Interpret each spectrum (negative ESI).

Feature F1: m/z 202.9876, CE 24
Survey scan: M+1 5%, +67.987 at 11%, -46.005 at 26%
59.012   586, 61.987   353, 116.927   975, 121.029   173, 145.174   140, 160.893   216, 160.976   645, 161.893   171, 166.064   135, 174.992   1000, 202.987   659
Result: Mass differences fit CO to 174.992, C2H2O to 160.976. No confident formula. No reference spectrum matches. Retention time: 544 s.

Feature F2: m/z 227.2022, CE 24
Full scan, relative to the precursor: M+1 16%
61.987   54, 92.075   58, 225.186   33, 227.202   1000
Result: The ion is C14H27O2-. This scan alone may not settle the call. Retention time: 553 s.

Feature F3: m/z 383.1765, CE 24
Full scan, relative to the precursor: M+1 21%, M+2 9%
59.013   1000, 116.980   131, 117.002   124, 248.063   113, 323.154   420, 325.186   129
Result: Mass differences fit C2H4O2 to 323.154. No confident formula. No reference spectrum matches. Retention time: 558 s.

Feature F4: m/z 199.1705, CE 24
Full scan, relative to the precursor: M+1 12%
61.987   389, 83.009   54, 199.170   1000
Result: The ion is C12H23O2-. This scan alone may not settle the call. Retention time: 546 s.

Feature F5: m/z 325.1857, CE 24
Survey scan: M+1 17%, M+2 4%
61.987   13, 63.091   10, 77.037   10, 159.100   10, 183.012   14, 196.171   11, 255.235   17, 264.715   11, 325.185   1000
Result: The ion is C18H29O3S-. This scan alone may not settle the call. Retention time: 554 s.

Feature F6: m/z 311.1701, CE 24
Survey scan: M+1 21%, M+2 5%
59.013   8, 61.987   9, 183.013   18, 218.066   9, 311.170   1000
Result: Ion formula probably C17H27O3S-. This scan alone may not settle the call. Retention time: 559 s.
Peaks:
59.013 C2H3O2-
183.013 C8H7O3S-
311.170 precursor

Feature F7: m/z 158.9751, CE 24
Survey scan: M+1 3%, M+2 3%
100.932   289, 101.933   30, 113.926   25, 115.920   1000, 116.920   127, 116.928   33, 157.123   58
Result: Reads as inorganic or metal-containing ion. Retention time: 556 s.

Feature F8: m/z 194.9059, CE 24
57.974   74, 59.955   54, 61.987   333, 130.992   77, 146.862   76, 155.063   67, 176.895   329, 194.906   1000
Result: Reads as inorganic or metal-containing ion. Retention time: 551 s.

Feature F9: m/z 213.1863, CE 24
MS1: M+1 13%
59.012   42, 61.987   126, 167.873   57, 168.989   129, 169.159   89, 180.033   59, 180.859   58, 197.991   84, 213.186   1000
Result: Ion formula probably C13H25O2-. This scan alone may not settle the call. Retention time: 561 s.

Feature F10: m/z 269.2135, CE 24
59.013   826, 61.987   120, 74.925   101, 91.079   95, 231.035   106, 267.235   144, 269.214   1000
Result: Tentative formulas, best first: C16H29O3- (35% of fragment height). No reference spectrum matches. The spectrum may be mixed. Retention time: 560 s.

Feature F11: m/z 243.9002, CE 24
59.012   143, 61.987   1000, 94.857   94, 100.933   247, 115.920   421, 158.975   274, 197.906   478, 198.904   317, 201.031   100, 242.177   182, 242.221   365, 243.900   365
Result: Reads as inorganic or metal-containing ion. Retention time: 556 s.

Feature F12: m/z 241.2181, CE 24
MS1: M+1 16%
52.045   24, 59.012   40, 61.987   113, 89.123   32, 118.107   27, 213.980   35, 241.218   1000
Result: Ion formula probably C15H29O2-. This scan alone may not settle the call. Retention time: 557 s.

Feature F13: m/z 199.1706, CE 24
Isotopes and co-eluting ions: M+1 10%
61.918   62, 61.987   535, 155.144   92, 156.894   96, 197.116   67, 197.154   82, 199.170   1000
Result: The ion is C12H23O2-. This scan alone may not settle the call. Retention time: 557 s.

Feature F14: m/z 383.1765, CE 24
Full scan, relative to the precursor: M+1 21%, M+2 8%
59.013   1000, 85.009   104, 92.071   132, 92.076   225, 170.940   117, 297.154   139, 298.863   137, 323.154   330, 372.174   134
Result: Mass differences fit C2H4O2 to 323.154. No confident formula. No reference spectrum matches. Retention time: 547 s.

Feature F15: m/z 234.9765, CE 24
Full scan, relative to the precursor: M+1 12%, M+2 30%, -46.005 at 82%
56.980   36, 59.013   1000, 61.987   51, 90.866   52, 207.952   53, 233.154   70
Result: Tentative formulas, best first: C6H4ClN2O6- (68% of fragment height). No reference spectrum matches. Retention time: 558 s.

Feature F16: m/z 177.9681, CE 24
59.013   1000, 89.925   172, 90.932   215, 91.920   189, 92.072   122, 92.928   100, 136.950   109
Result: Reads as inorganic or metal-containing ion. Retention time: 561 s.

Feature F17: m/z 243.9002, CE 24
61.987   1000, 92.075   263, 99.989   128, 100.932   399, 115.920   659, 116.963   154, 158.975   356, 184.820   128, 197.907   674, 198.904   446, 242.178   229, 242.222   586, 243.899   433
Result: Reads as inorganic or metal-containing ion. Retention time: 545 s.

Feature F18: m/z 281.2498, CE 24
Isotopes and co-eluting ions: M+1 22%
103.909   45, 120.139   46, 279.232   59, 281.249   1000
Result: Ion formula probably C18H33O2-. This scan alone may not settle the call. Retention time: 554 s.

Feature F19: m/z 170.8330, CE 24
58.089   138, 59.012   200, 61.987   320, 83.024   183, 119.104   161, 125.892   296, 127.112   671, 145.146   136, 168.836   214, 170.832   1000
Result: No confident formula. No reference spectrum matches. The spectrum may be mixed. Retention time: 559 s.

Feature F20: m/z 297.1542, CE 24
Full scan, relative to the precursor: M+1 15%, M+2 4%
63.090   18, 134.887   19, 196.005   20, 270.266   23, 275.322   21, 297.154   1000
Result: The ion is C16H25O3S-. This scan alone may not settle the call. Retention time: 550 s.

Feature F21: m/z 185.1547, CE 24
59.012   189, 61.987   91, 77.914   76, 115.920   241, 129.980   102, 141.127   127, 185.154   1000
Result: Ion formula probably C11H21O2-. This scan alone may not settle the call. The spectrum may be mixed. Retention time: 562 s.

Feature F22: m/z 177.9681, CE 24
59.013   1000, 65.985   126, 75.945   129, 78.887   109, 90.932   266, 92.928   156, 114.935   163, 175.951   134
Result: Reads as inorganic or metal-containing ion. Retention time: 546 s.

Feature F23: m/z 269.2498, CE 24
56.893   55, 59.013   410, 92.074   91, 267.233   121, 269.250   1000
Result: Ion formula probably C17H33O2-. The spectrum may be mixed. Retention time: 557 s.
Peaks:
59.013 C2H3O2-
269.250 precursor

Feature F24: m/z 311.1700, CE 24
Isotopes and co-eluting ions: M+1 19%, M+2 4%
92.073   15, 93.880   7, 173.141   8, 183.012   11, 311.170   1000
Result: Ion formula probably C17H27O3S-. This scan alone may not settle the call. Retention time: 548 s.

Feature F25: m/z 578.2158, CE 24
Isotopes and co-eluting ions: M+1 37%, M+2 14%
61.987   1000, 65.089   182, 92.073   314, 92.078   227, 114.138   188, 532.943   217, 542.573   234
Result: Tentative formulas, best first: C28H37NO10P- (53% of fragment height). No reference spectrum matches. Retention time: 556 s.

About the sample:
Organism: Homo sapiens
MS platform: Thermo Q Exactive Orbitrap
Preparation in this study: Cells extracted with cold methanol (2e6 cells/mL), 30 min at -20C, clarified by centrifugation. Reversed-phase UPLC HSS T3, Q Exactive Orbitrap, top10 DDA, positive and negative modes; LipidSearch.
Sample: material: cultured cells; genotype: IFITM3 overexpression; strain: K562; group: K562 Oe-IFITM3; chromatography: Reversed phase; ACQUITY UPLC HSS T3 (150 x 2.1mm,1.8um)
Title: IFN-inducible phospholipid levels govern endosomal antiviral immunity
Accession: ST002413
